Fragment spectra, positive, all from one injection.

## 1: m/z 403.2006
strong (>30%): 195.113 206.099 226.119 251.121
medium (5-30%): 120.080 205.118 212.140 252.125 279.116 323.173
By mass alone: 120.080 C8H10N+. Possible markers: 120.080 (phenylalanine immonium). RT 223 s.

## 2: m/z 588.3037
strong (>30%): 169.133 [C9H17N2O+] 197.128 [C10H17N2O2+] 263.141 [C19H19O+] 326.171
medium (5-30%): 166.086 [C9H12NO2+] 181.097 [C9H13N2O2+] 183.149 [C10H19N2O+] 209.092 [C10H13N2O3+] 264.144 588.303 [C29H42N5O8+ (precursor)]
Likely CC(C)C(NC(=O)C1CCCN1)C(=O)NC(CCC(=O)O)C(=O)N1CCCC1C(=O)NC(Cc1ccccc1)C(=O)O or a close isomer (C29H41N5O8, [M+H]+). Class: Polypeptides. RT 223 s.
Structure candidates for C29H41N5O8 [M+H]+, most likely first: 79% CC(C)C(NC(=O)C1CCCN1)C(=O)NC(CCC(=O)O)C(=O)N1CCCC1C(=O)NC(Cc1ccccc1)C(=O)O; 21% not listed

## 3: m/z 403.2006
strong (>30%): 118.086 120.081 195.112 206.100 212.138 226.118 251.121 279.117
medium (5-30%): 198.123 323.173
By mass alone: 120.081 C8H10N+, 118.086 C5H12NO2+. Possible markers: 120.081 (phenylalanine immonium). RT 225 s.

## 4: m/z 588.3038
strong (>30%): 169.134 [C9H17N2O+] 183.148 [C10H19N2O+] 197.129 [C10H17N2O2+] 211.146 [C16H19+] 263.144 [C19H19O+] 326.173 [C20H24NO3+]
medium (5-30%): 166.087 [C9H12NO2+] 229.154 [C11H21N2O3+] 244.129 [C10H18N3O4+] 264.147
Tentatively CC(C)C(NC(=O)C1CCCN1)C(=O)NC(CCC(=O)O)C(=O)N1CCCC1C(=O)NC(Cc1ccccc1)C(=O)O or a related isomer (C29H41N5O8, [M+H]+). RT 227 s.
Structure candidates for C29H41N5O8 [M+H]+, most likely first: 12% CC(C)C(NC(=O)C1CCCN1)C(=O)NC(CCC(=O)O)C(=O)N1CCCC1C(=O)NC(Cc1ccccc1)C(=O)O; 88% not listed

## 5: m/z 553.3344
strong (>30%): 229.155 [C11H21N2O3+] 326.207
medium (5-30%): 200.139 [C9H18N3O2+] 228.134 [C10H18N3O3+] 230.158 327.211
weak (<5%): 195.113 [C10H15N2O2+]
Tentatively CCC(C)C(NC(=O)C(N)CC(N)=O)C(=O)N1CCCC1C(=O)N1CCCC1C(=O)NC(CC(C)C)C(=O)O or a related isomer (C26H44N6O7, [M+H]+). RT 228 s.
Structure candidates for C26H44N6O7 [M+H]+, most likely first: 30% CCC(C)C(NC(=O)C(N)CC(N)=O)C(=O)N1CCCC1C(=O)N1CCCC1C(=O)NC(CC(C)C)C(=O)O; 10% CCC(C)C(NC(=O)C1CCCN1C(=O)C1CCCN1C(=O)C(NC(=O)C(N)CC(N)=O)C(C)CC)C(=O)O (in silico); 60% not listed

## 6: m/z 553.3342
strong (>30%): 229.154 [C11H21N2O3+] 326.207
medium (5-30%): 200.139 [C9H18N3O2+] 228.135 230.157 327.211
weak (<5%): 155.117 [C8H15N2O+]
Tentatively CCC(C)C(NC(=O)C(N)CC(N)=O)C(=O)N1CCCC1C(=O)N1CCCC1C(=O)NC(CC(C)C)C(=O)O or a related isomer (C26H44N6O7, [M+H]+). Class: Polypeptides. RT 230 s.
Structure candidates for C26H44N6O7 [M+H]+, most likely first: 30% CCC(C)C(NC(=O)C(N)CC(N)=O)C(=O)N1CCCC1C(=O)N1CCCC1C(=O)NC(CC(C)C)C(=O)O; 10% CCC(C)C(NC(=O)C1CCCN1C(=O)C1CCCN1C(=O)C(NC(=O)C(N)CC(N)=O)C(C)CC)C(=O)O (in silico); 60% not listed

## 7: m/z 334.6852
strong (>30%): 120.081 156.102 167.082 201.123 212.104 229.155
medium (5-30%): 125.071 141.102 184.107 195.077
By mass alone: 120.081 C8H10N+. Possible markers: 120.081 (phenylalanine immonium). RT 231 s.

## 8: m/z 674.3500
strong (>30%): 217.133 [C13H17N2O+] 226.119 245.128 [C14H17N2O2+] 430.230 527.282 674.350 [C32H48N7O9+ (precursor)]
medium (5-30%): 120.081 [C8H10N+] 323.171 470.241 528.286
Likely CC(C)C(NC(=O)C(CO)NC(=O)C(CCC(N)=O)NC(=O)C1CCCN1C(=O)C1CCCN1C(=O)C(N)Cc1ccccc1)C(=O)O or a close isomer (C32H47N7O9, [M+H]+). RT 231 s.
Structure candidates for C32H47N7O9 [M+H]+, most likely first: 74% CC(C)C(NC(=O)C(CO)NC(=O)C(CCC(N)=O)NC(=O)C1CCCN1C(=O)C1CCCN1C(=O)C(N)Cc1ccccc1)C(=O)O; 26% not listed

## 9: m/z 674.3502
strong (>30%): 217.133 [C13H17N2O+] 226.118 [C10H16N3O3+] 245.128 [C14H17N2O2+] 430.230 527.283 674.350 [C32H48N7O9+ (precursor)]
medium (5-30%): 120.081 [C8H10N+] 323.171 470.240 528.285
Likely CC(C)C(NC(=O)C(CO)NC(=O)C(CCC(N)=O)NC(=O)C1CCCN1C(=O)C1CCCN1C(=O)C(N)Cc1ccccc1)C(=O)O or a close isomer (C32H47N7O9, [M+H]+). Class: Polypeptides. RT 232 s.
Structure candidates for C32H47N7O9 [M+H]+, most likely first: 74% CC(C)C(NC(=O)C(CO)NC(=O)C(CCC(N)=O)NC(=O)C1CCCN1C(=O)C1CCCN1C(=O)C(N)Cc1ccccc1)C(=O)O; 26% not listed

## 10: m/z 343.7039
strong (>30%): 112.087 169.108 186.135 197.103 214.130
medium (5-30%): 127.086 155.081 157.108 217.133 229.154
No annotation. RT 235 s.

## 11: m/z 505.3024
strong (>30%): 136.075 [C8H10NO+] 229.155 [C11H21N2O3+]
medium (5-30%): 110.071 [C5H8N3+] 129.104 183.150 211.146 [C16H19+] 226.117 [C10H16N3O3+] 230.157 244.126 249.159 [C14H21N2O2+]
Tentatively CCC(C)C(NC(=O)C1CCCN1C(=O)C(NC(=O)C(N)Cc1ccc(O)cc1)C(C)CC)C(=O)O or a related isomer (C26H40N4O6, [M+H]+). RT 239 s.
Structure candidates for C26H40N4O6 [M+H]+, most likely first: 38% CCC(C)C(NC(=O)C1CCCN1C(=O)C(NC(=O)C(N)Cc1ccc(O)cc1)C(C)CC)C(=O)O; 3% CCC(C)C(NC(=O)C1CCCN1C(=O)C(CC(C)C)NC(=O)C(N)Cc1ccc(O)cc1)C(=O)O (in silico); 3% CCC(C)C(NC(=O)C(N)Cc1ccc(O)cc1)C(=O)N1CCCC1C(=O)NC(CC(C)C)C(=O)O (in silico); 56% not listed

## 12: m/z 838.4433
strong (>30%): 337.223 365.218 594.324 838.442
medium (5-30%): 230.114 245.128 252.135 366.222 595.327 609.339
Tentatively CCC(C)C(NC(=O)C1CCCN1C(=O)CNC(=O)C1CCCN1C(=O)C(Cc1ccccc1)NC(=O)C1CCCN1)C(=O)N1CCCC1C(=O)NC(CC(N)=O)C(=O)O or a related isomer (C41H59N9O10, [M+H]+). RT 241 s.
Structure candidates for C41H59N9O10 [M+H]+, most likely first: 52% CCC(C)C(NC(=O)C1CCCN1C(=O)CNC(=O)C1CCCN1C(=O)C(Cc1ccccc1)NC(=O)C1CCCN1)C(=O)N1CCCC1C(=O)NC(CC(N)=O)C(=O)O; 5% CC(C)CC(NC(=O)C1CCCN1C(=O)CNC(=O)C1CCCN1C(=O)C(Cc1ccccc1)NC(=O)C1CCCN1)C(=O)N1CCCC1C(=O)NC(CC(N)=O)C(=O)O (in silico); 43% not listed

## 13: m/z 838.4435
strong (>30%): 337.224 365.218 594.324 595.328 838.444 [C41H60N9O10+ (precursor)]
medium (5-30%): 230.113 245.128 [C14H17N2O2+] 252.134 366.222 609.339
Tentatively CCC(C)C(NC(=O)C1CCCN1C(=O)CNC(=O)C1CCCN1C(=O)C(Cc1ccccc1)NC(=O)C1CCCN1)C(=O)N1CCCC1C(=O)NC(CC(N)=O)C(=O)O or a related isomer (C41H59N9O10, [M+H]+). RT 243 s.
Structure candidates for C41H59N9O10 [M+H]+, most likely first: 52% CCC(C)C(NC(=O)C1CCCN1C(=O)CNC(=O)C1CCCN1C(=O)C(Cc1ccccc1)NC(=O)C1CCCN1)C(=O)N1CCCC1C(=O)NC(CC(N)=O)C(=O)O; 5% CC(C)CC(NC(=O)C1CCCN1C(=O)CNC(=O)C1CCCN1C(=O)C(Cc1ccccc1)NC(=O)C1CCCN1)C(=O)N1CCCC1C(=O)NC(CC(N)=O)C(=O)O (in silico); 43% not listed

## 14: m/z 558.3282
strong (>30%): 263.139 [C14H19N2O3+] 360.192 [C19H26N3O4+]
medium (5-30%): 171.149 [C9H19N2O+] 195.113 [C10H15N2O2+] 264.142 361.195
weak (<5%): 199.144 [C10H19N2O2+]
Likely CC(C)C(N)C(=O)NC(C(=O)N1CCCC1C(=O)N1CCCC1C(=O)NC(Cc1ccccc1)C(=O)O)C(C)C or a close isomer (C29H43N5O6, [M+H]+). RT 243 s.
Structure candidates for C29H43N5O6 [M+H]+, most likely first: 79% CC(C)C(N)C(=O)NC(C(=O)N1CCCC1C(=O)N1CCCC1C(=O)NC(Cc1ccccc1)C(=O)O)C(C)C; 21% not listed

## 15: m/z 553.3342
strong (>30%): 200.139 [C9H18N3O2+] 229.154 [C11H21N2O3+] 326.207
medium (5-30%): 155.117 [C8H15N2O+] 228.134 [C10H18N3O3+] 230.157 327.210
weak (<5%): 183.113 [C9H15N2O2+]
Tentatively CCC(C)C(NC(=O)C(N)CC(N)=O)C(=O)N1CCCC1C(=O)N1CCCC1C(=O)NC(CC(C)C)C(=O)O or a related isomer (C26H44N6O7, [M+H]+). RT 248 s.
Structure candidates for C26H44N6O7 [M+H]+, most likely first: 30% CCC(C)C(NC(=O)C(N)CC(N)=O)C(=O)N1CCCC1C(=O)N1CCCC1C(=O)NC(CC(C)C)C(=O)O; 10% CCC(C)C(NC(=O)C1CCCN1C(=O)C1CCCN1C(=O)C(NC(=O)C(N)CC(N)=O)C(C)CC)C(=O)O (in silico); 60% not listed

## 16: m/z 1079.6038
strong (>30%): 852.479 853.482 1079.603 [C49H83N12O15+ (precursor)]
medium (5-30%): 308.198 [C21H26NO+] 409.245 638.351 764.430 854.483 865.476 866.476
Likely formula C49H82N12O15 ([M+H]+, ion C49H83N12O15+). A better scan would help confirm this. RT 249 s.
Structure candidates for C49H82N12O15 [M+H]+, most likely first: 28% CCC(C)C(NC(=O)C(N)CC(N)=O)C(=O)N1CCCC1C(=O)N1CCCC1C(=O)NC(CC(C)C)C(=O)NC(C(=O)NC(CCC(N)=O)C(=O)NC(C(=O)N1CCCC1C(=O)NC(C(=O)O)C(C)C)C(C)O)C(C)O; 72% not listed

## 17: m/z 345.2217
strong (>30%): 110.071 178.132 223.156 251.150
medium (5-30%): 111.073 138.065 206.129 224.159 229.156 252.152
Likely magnesium adduct ion: MgC13H34N2O5Na+. RT 250 s.

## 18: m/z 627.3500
strong (>30%): 229.154 [C11H21N2O3+] 286.176 383.229
medium (5-30%): 155.081 [C7H11N2O2+] 217.133 [C13H17N2O+] 230.158 245.128 [C14H17N2O2+] 384.232 530.298 627.349 [C32H47N6O7+ (precursor)]
Likely Isoleucine, L-prolyl-phenylalanyl-prolylglycyl-prolyl-, CCC(C)C(NC(=O)C1CCCN1C(=O)CNC(=O)C1CCCN1C(=O)C(Cc1ccccc1)NC(=O)C1CCCN1)C(=O)O or a close isomer (C32H46N6O7, [M+H]+). RT 251 s.
Structure candidates for C32H46N6O7 [M+H]+, most likely first: 71% Isoleucine, L-prolyl-phenylalanyl-prolylglycyl-prolyl-, CCC(C)C(NC(=O)C1CCCN1C(=O)CNC(=O)C1CCCN1C(=O)C(Cc1ccccc1)NC(=O)C1CCCN1)C(=O)O; 3% CC(C)CC(NC(=O)C1CCCN1C(=O)CNC(=O)C1CCCN1C(=O)C(Cc1ccccc1)NC(=O)C1CCCN1)C(=O)O (in silico); 26% not listed

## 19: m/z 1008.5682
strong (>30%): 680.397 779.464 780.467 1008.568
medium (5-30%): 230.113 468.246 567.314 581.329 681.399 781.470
Tentatively CCC(C)C(NC(=O)C(CCC(=O)O)NC(=O)C(CC(C)C)NC(=O)C(CCC(N)=O)NC(=O)C1CCCN1C(=O)C(N)C(C)C)C(=O)NC(C(=O)N1CCCC1C(=O)NC(CC(N)=O)C(=O)O)C(C)C or a related isomer (C46H77N11O14, [M+H]+). RT 253 s.
Structure candidates for C46H77N11O14 [M+H]+, most likely first: 64% CCC(C)C(NC(=O)C(CCC(=O)O)NC(=O)C(CC(C)C)NC(=O)C(CCC(N)=O)NC(=O)C1CCCN1C(=O)C(N)C(C)C)C(=O)NC(C(=O)N1CCCC1C(=O)NC(CC(N)=O)C(=O)O)C(C)C; 36% not listed

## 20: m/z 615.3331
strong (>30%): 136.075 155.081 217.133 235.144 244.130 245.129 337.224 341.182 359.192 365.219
Unassigned. RT 255 s.

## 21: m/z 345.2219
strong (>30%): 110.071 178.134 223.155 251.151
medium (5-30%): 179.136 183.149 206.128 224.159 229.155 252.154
Likely magnesium adduct ion: MgC13H34N2O5Na+. RT 255 s.

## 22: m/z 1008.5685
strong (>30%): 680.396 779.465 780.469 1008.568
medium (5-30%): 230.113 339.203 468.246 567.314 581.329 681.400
Tentatively CCC(C)C(NC(=O)C(CCC(=O)O)NC(=O)C(CC(C)C)NC(=O)C(CCC(N)=O)NC(=O)C1CCCN1C(=O)C(N)C(C)C)C(=O)NC(C(=O)N1CCCC1C(=O)NC(CC(N)=O)C(=O)O)C(C)C or a related isomer (C46H77N11O14, [M+H]+). RT 256 s.
Structure candidates for C46H77N11O14 [M+H]+, most likely first: 64% CCC(C)C(NC(=O)C(CCC(=O)O)NC(=O)C(CC(C)C)NC(=O)C(CCC(N)=O)NC(=O)C1CCCN1C(=O)C(N)C(C)C)C(=O)NC(C(=O)N1CCCC1C(=O)NC(CC(N)=O)C(=O)O)C(C)C; 36% not listed

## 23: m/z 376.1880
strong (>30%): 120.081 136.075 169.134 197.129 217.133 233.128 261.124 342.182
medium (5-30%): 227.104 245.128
By mass alone: 169.134 C9H17N2O+, 120.081 C8H10N+. Possible markers: 120.081 (phenylalanine immonium). RT 256 s.

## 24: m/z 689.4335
strong (>30%): 223.155 [C11H19N4O+] 229.155 [C11H21N2O3+] 251.151 689.434 [C34H57N8O7+ (precursor)]
medium (5-30%): 110.071 [C5H8N3+] 183.149 [C10H19N2O+] 211.144 [C11H19N2O2+] 230.158 439.292 461.288
Tentatively CC(C)CC(NC(=O)C1CCCN1C(=O)C(CC(C)C)NC(=O)C1CCCN1C(=O)C(CC(C)C)NC(=O)C(N)Cc1cnc[nH]1)C(=O)O or a related isomer (C34H56N8O7, [M+H]+). RT 261 s.
Structure candidates for C34H56N8O7 [M+H]+, most likely first: 31% CC(C)CC(NC(=O)C1CCCN1C(=O)C(CC(C)C)NC(=O)C1CCCN1C(=O)C(CC(C)C)NC(=O)C(N)Cc1cnc[nH]1)C(=O)O; 4% CC(C)CC(N)C(=O)NC(Cc1cnc[nH]1)C(=O)NC(CC(C)C)C(=O)N1CCCC1C(=O)NC(CC(C)C)C(=O)N1CCCC1C(=O)O; 65% not listed

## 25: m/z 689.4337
strong (>30%): 223.155 229.155 [C11H21N2O3+] 251.150 689.434 [C34H57N8O7+ (precursor)]
medium (5-30%): 110.071 [C5H8N3+] 183.149 [C10H19N2O+] 211.145 [C11H19N2O2+] 230.158 439.292 461.287
Tentatively CC(C)CC(NC(=O)C1CCCN1C(=O)C(CC(C)C)NC(=O)C1CCCN1C(=O)C(CC(C)C)NC(=O)C(N)Cc1cnc[nH]1)C(=O)O or a related isomer (C34H56N8O7, [M+H]+). RT 262 s.
Structure candidates for C34H56N8O7 [M+H]+, most likely first: 31% CC(C)CC(NC(=O)C1CCCN1C(=O)C(CC(C)C)NC(=O)C1CCCN1C(=O)C(CC(C)C)NC(=O)C(N)Cc1cnc[nH]1)C(=O)O; 4% CC(C)CC(N)C(=O)NC(Cc1cnc[nH]1)C(=O)NC(CC(C)C)C(=O)N1CCCC1C(=O)NC(CC(C)C)C(=O)N1CCCC1C(=O)O; 65% not listed

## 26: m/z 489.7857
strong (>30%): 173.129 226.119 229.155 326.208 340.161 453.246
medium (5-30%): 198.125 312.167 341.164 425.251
No annotation. RT 264 s.

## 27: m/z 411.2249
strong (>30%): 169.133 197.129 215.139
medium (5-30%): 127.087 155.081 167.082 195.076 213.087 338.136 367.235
Neutral losses: CO2 to 367.235. By mass alone: 127.087 C6H11N2O+. RT 265 s.

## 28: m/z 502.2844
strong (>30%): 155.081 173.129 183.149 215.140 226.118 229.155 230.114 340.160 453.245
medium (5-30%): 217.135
Unassigned. RT 271 s.

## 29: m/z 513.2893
strong (>30%): 217.134 [C13H17N2O+] 245.116 [C15H17O3+] 342.182 455.265 [C30H35N2O2+ (CH2N2O lost)]
medium (5-30%): 120.081 [C8H10N+] 171.149 [C9H19N2O+] 195.113 [C10H15N2O2+] 358.213 427.271 472.292
Ion formula probably C31H37N4O3+. May be an in-source fragment. RT 278 s.

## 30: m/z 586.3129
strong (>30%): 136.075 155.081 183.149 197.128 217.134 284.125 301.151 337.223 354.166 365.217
Unknown. RT 284 s.

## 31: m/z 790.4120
strong (>30%): 229.155 [C11H21N2O3+] 383.229 790.412 [C41H56N7O9+ (precursor)]
medium (5-30%): 155.082 [C7H11N2O2+] 233.129 [C18H17+] 261.123 [C14H17N2O3+] 286.176 384.232 408.192 530.296
Likely CCC(C)C(NC(=O)C1CCCN1C(=O)CNC(=O)C1CCCN1C(=O)C(Cc1ccccc1)NC(=O)C1CCCN1C(=O)C(N)Cc1ccc(O)cc1)C(=O)O or a close isomer (C41H55N7O9, [M+H]+). RT 284 s.
Structure candidates for C41H55N7O9 [M+H]+, most likely first: 71% CCC(C)C(NC(=O)C1CCCN1C(=O)CNC(=O)C1CCCN1C(=O)C(Cc1ccccc1)NC(=O)C1CCCN1C(=O)C(N)Cc1ccc(O)cc1)C(=O)O; 29% not listed

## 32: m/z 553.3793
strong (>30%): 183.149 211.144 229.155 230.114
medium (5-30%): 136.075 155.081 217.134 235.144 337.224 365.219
Likely formula C28H49N5O6 ([M+H]+, ion C28H50N5O6+). What was isolated is the M+1 isotope of that ion. RT 284 s.

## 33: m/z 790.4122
strong (>30%): 229.155 [C11H21N2O3+] 383.230 790.410 [C41H56N7O9+ (precursor)]
medium (5-30%): 233.129 [C13H17N2O2+] 245.128 [C14H17N2O2+] 261.124 286.177 384.232 408.193 530.297
Likely CCC(C)C(NC(=O)C1CCCN1C(=O)CNC(=O)C1CCCN1C(=O)C(Cc1ccccc1)NC(=O)C1CCCN1C(=O)C(N)Cc1ccc(O)cc1)C(=O)O or a close isomer (C41H55N7O9, [M+H]+). RT 286 s.
Structure candidates for C41H55N7O9 [M+H]+, most likely first: 71% CCC(C)C(NC(=O)C1CCCN1C(=O)CNC(=O)C1CCCN1C(=O)C(Cc1ccccc1)NC(=O)C1CCCN1C(=O)C(N)Cc1ccc(O)cc1)C(=O)O; 29% not listed

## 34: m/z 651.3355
strong (>30%): 212.103 [C9H14N3O3+] 229.155
medium (5-30%): 167.082 184.108 [C8H14N3O2+] 211.143 [C11H19N2O2+] 230.158 244.130 309.148 326.175 [C20H24NO3+] 440.248
Likely formula C30H46N6O10 ([M+H]+, ion C30H47N6O10+). A better scan would help confirm this. RT 291 s.

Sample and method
Organism: Staphylococcus aureus
MS platform: impact
Medium: CA-MHB
Method: positive polarity, MS2
Time: 1.5 h
Strain: TCH1516
Project: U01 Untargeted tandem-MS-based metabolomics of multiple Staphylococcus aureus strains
